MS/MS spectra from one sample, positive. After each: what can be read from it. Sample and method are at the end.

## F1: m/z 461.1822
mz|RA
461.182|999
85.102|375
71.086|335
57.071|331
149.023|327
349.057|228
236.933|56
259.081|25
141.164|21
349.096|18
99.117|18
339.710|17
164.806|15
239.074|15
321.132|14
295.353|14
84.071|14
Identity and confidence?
No formula scored well. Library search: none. Elutes at 48.7 min.

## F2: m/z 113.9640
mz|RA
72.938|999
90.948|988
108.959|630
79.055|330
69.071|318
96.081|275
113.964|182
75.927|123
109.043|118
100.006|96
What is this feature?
Likely iron adduct ion: FeC2H4NO+. Elutes at 48.5 min.

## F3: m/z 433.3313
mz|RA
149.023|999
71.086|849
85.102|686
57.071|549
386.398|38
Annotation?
Ion C27H45O4+, likely [M+H]+ of C27H44O4; structure open. Likely class: Benzene and substituted derivatives. Elutes at 48.4 min.
Candidates for C27H44O4 [M+H]+, with the chance of each: 0.14 CC(C)CCCCCCCOC(=O)c1ccccc1C(=O)OCCCCCCC(C)C; 0.09 2-O-decyl 1-O-nonyl benzene-1,2-dicarboxylate, CCCCCCCCCCOC(=O)c1ccccc1C(=O)OCCCCCCCCC; 0.77 something else

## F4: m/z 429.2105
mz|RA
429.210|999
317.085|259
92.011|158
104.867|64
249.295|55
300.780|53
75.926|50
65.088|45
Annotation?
Ion formula probably C20H38NaO4S2+. Another ion of the same compound would help confirm this. Elutes at 49.0 min.

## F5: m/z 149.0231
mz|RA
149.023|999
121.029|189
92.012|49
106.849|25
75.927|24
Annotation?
Precursor loses CO to 121.029. Ion formula probably C8H5O3+. May be an in-source fragment. Elutes at 48.4 min.

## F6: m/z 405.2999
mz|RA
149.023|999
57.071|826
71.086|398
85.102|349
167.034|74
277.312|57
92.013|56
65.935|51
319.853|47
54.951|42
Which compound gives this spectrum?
Peaks explained: 167.034 C8H7O4+, 149.023 C8H5O3+, 85.102 C6H13+, 71.086 C5H11+, 57.071 C4H9+. Ion C25H41O4+, likely [M+H]+ of C25H40O4; structure open. Likely class: Benzene and substituted derivatives. Elutes at 48.9 min.
Candidates for C25H40O4 [M+H]+, with the chance of each: 0.20 1-O-heptyl 2-O-(8-methylnonyl) benzene-1,2-dicarboxylate, CCCCCCCOC(=O)c1ccccc1C(=O)OCCCCCCCC(C)C; 0.10 CC(C)CCCCCCCOC(=O)c1ccccc1C(=O)OCCCCC(C)C (in silico); 0.05 CC(C)CCCCCCOC(=O)c1ccccc1C(=O)OCCCCCC(C)C; 0.04 CCCCCCCCCCOC(=O)c1ccccc1C(=O)OC(C(C)C)C(C)C; 0.61 something else

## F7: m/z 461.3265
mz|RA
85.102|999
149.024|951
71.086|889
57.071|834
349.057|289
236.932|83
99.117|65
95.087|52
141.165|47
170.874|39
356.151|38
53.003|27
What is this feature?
Ion formula probably C28H45O5+. The call may need more than this one scan. Elutes at 48.9 min.
Candidates for C28H44O5 [M+H]+, with the chance of each: 0.20 Chaxine D, CC(C)C(C)CCC(C)C1CCC2C(=CC(=O)OC3(C)CCC(O)CC3=O)C(=O)CCC21C; 0.80 something else

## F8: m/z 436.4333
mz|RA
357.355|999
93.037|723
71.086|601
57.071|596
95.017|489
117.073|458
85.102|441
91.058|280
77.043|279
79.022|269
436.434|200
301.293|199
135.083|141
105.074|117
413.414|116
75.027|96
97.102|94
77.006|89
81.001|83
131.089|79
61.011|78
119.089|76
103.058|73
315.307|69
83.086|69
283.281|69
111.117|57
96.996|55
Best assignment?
No formula scored well. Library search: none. Elutes at 48.9 min.

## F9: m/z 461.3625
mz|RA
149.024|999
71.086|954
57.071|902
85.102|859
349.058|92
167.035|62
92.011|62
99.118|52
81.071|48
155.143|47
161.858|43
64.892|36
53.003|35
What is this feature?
Peaks explained: 167.035 C8H7O4+, 149.024 C8H5O3+, 99.118 C7H15+, 85.102 C6H13+, 71.086 C5H11+, 57.071 C4H9+. Tentatively CC(C)CCCCCCCCOC(=O)c1ccccc1C(=O)OCCCCCCCC(C)C or a related isomer (C29H48O4, [M+H]+). Elutes at 48.9 min.
Candidates for C29H48O4 [M+H]+, with the chance of each: 0.16 CC(C)CCCCCCCCOC(=O)c1ccccc1C(=O)OCCCCCCCC(C)C; 0.08 1-O-decyl 2-O-undecyl benzene-1,2-dicarboxylate, CCCCCCCCCCCOC(=O)c1ccccc1C(=O)OCCCCCCCCCC; 0.05 CC(C)CCCCCCCCCCOC(=O)c1ccccc1C(=O)OCCCCCC(C)C; 0.04 1-O-decyl 2-O-(9-methyldecyl) benzene-1,2-dicarboxylate, CCCCCCCCCCOC(=O)c1ccccc1C(=O)OCCCCCCCCC(C)C; 0.03 2-O-(8-methylnonyl) 1-O-undecyl benzene-1,2-dicarboxylate, CCCCCCCCCCCOC(=O)c1ccccc1C(=O)OCCCCCCCC(C)C; 0.64 something else

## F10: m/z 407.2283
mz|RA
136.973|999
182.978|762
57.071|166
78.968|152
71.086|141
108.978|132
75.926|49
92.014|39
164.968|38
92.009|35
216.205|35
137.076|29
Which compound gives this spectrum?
Ion C20H39O4S2+, likely [M+H]+ of C20H38O4S2; structure open. Elutes at 48.5 min.
Candidates for C20H38O4S2 [M+H]+, with the chance of each: 0.40 CCCCC(CC)COC(=O)CSSCC(=O)OCC(CC)CCCC; 0.06 CC(C)CCCCCOC(=O)CSSCC(=O)OCCCCCC(C)C; 0.04 octyl 2-[(2-octoxy-2-oxoethyl)disulfanyl]acetate, CCCCCCCCOC(=O)CSSCC(=O)OCCCCCCCC; 0.50 something else

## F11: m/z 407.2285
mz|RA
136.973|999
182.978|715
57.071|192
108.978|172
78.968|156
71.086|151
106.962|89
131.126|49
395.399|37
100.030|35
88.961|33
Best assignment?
Ion C20H39O4S2+, likely [M+H]+ of C20H38O4S2; structure open. Elutes at 48.9 min.
Candidates for C20H38O4S2 [M+H]+, with the chance of each: 0.40 CCCCC(CC)COC(=O)CSSCC(=O)OCC(CC)CCCC; 0.06 CC(C)CCCCCOC(=O)CSSCC(=O)OCCCCCC(C)C; 0.04 octyl 2-[(2-octoxy-2-oxoethyl)disulfanyl]acetate, CCCCCCCCOC(=O)CSSCC(=O)OCCCCCCCC; 0.50 something else

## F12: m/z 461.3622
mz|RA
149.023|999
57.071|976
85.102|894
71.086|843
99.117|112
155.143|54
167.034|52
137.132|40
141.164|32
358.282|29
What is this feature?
Tentatively CC(C)CCCCCCCCOC(=O)c1ccccc1C(=O)OCCCCCCCC(C)C or a related isomer (C29H48O4, [M+H]+). Likely class: Benzene and substituted derivatives. Elutes at 48.4 min.
Candidates for C29H48O4 [M+H]+, with the chance of each: 0.16 CC(C)CCCCCCCCOC(=O)c1ccccc1C(=O)OCCCCCCCC(C)C; 0.08 1-O-decyl 2-O-undecyl benzene-1,2-dicarboxylate, CCCCCCCCCCCOC(=O)c1ccccc1C(=O)OCCCCCCCCCC; 0.05 CC(C)CCCCCCCCCCOC(=O)c1ccccc1C(=O)OCCCCCC(C)C; 0.04 1-O-decyl 2-O-(9-methyldecyl) benzene-1,2-dicarboxylate, CCCCCCCCCCOC(=O)c1ccccc1C(=O)OCCCCCCCCC(C)C; 0.03 2-O-(8-methylnonyl) 1-O-undecyl benzene-1,2-dicarboxylate, CCCCCCCCCCCOC(=O)c1ccccc1C(=O)OCCCCCCCC(C)C; 0.64 something else

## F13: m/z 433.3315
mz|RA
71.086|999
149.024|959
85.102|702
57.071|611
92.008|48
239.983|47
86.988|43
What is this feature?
Fragments: 149.024 C8H5O3+, 85.102 C6H13+, 71.086 C5H11+. Ion C27H45O4+, likely [M+H]+ of C27H44O4; structure open. Likely class: Benzene and substituted derivatives. Elutes at 49.0 min.
Candidates for C27H44O4 [M+H]+, with the chance of each: 0.14 CC(C)CCCCCCCOC(=O)c1ccccc1C(=O)OCCCCCCC(C)C; 0.09 2-O-decyl 1-O-nonyl benzene-1,2-dicarboxylate, CCCCCCCCCCOC(=O)c1ccccc1C(=O)OCCCCCCCCC; 0.77 something else

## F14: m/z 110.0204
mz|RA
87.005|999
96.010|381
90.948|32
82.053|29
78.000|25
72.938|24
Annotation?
Likely magnesium adduct ion: MgC2H4N3O+. Elutes at 48.5 min.

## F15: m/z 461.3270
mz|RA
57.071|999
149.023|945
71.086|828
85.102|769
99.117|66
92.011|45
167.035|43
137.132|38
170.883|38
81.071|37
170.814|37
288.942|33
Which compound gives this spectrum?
No formula scored well. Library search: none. Elutes at 48.4 min.

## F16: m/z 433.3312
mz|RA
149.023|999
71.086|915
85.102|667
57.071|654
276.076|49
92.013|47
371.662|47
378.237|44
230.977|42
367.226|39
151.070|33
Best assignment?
Ion C27H45O4+, likely [M+H]+ of C27H44O4; structure open. Likely class: Benzene and substituted derivatives. Elutes at 48.6 min.
Candidates for C27H44O4 [M+H]+, with the chance of each: 0.14 CC(C)CCCCCCCOC(=O)c1ccccc1C(=O)OCCCCCCC(C)C; 0.09 2-O-decyl 1-O-nonyl benzene-1,2-dicarboxylate, CCCCCCCCCCOC(=O)c1ccccc1C(=O)OCCCCCCCCC; 0.77 something else

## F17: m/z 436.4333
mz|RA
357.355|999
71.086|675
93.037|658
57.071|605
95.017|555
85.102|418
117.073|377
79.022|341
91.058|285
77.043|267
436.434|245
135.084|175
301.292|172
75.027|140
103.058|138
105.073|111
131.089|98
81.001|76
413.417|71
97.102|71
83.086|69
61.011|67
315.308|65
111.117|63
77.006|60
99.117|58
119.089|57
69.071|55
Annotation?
No formula scored well. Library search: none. Elutes at 48.7 min.

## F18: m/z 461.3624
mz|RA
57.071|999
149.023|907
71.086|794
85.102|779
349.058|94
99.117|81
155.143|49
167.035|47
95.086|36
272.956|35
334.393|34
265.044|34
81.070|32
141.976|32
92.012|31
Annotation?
Tentatively CC(C)CCCCCCCCOC(=O)c1ccccc1C(=O)OCCCCCCCC(C)C or a related isomer (C29H48O4, [M+H]+). Elutes at 48.6 min.
Candidates for C29H48O4 [M+H]+, with the chance of each: 0.16 CC(C)CCCCCCCCOC(=O)c1ccccc1C(=O)OCCCCCCCC(C)C; 0.08 1-O-decyl 2-O-undecyl benzene-1,2-dicarboxylate, CCCCCCCCCCCOC(=O)c1ccccc1C(=O)OCCCCCCCCCC; 0.05 CC(C)CCCCCCCCCCOC(=O)c1ccccc1C(=O)OCCCCCC(C)C; 0.04 1-O-decyl 2-O-(9-methyldecyl) benzene-1,2-dicarboxylate, CCCCCCCCCCOC(=O)c1ccccc1C(=O)OCCCCCCCCC(C)C; 0.03 2-O-(8-methylnonyl) 1-O-undecyl benzene-1,2-dicarboxylate, CCCCCCCCCCCOC(=O)c1ccccc1C(=O)OCCCCCCCC(C)C; 0.64 something else

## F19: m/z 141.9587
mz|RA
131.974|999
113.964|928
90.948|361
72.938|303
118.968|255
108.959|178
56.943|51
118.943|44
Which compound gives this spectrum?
Reads as inorganic or metal-containing ion. Elutes at 48.4 min.

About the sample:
Instrument: Q Exactive
Run type: blank
Method: iterative inclusion list acquisition
Title: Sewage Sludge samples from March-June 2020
